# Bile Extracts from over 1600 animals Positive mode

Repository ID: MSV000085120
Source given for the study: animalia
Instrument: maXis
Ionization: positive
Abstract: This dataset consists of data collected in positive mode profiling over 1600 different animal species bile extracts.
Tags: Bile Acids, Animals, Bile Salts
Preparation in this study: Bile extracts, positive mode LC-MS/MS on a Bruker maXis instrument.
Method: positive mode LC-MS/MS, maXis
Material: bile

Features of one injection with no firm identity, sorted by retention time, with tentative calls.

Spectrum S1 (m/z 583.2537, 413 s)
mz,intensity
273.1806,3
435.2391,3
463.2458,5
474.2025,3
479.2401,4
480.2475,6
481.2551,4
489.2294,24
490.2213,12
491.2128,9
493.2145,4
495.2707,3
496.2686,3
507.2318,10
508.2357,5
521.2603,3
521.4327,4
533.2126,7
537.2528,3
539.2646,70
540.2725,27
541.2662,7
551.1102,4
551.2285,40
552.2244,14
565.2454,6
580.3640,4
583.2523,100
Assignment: Ion formula probably C33H35N4O6+.
Peak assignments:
  m/z 583.2523 C33H35N4O6+ precursor
  m/z 565.2454 C33H33N4O5+ (loss of H2O)
  m/z 551.2285 C32H31N4O5+ (loss of CH4O)
  m/z 539.2646 C32H35N4O4+ (loss of CO2)
  m/z 537.2528 C32H33N4O4+ (loss of CH2O2)
  m/z 495.2707 C31H35N4O2+ (loss of C2O4)
  m/z 493.2145 C31H29N2O4+ (loss of C2H6N2O2)
  m/z 491.2128 C28H31N2O6+ (loss of C5H4N2)
  m/z 490.2213 C29H32NO6+ (loss of C4H3N3)
  m/z 273.1806 C13H25N2O4+

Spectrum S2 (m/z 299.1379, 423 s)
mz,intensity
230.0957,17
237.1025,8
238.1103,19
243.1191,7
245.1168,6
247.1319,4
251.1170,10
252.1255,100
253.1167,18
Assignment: Formula candidates: C17H19N2O3+ (60% of fragment height). Top candidate: [M+H]+ of C17H18N2O3. Under C17H19N2O3+: assigned ions: 251.1170 C16H15N2O+, 245.1168 C15H17O3+, 237.1025 C15H13N2O+. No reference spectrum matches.

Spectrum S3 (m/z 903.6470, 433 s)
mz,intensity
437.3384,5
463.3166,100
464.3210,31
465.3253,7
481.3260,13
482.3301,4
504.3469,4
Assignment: Ion formula probably C58H88NaO6+.
Peak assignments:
  m/z 481.3260 C29H46NaO4+
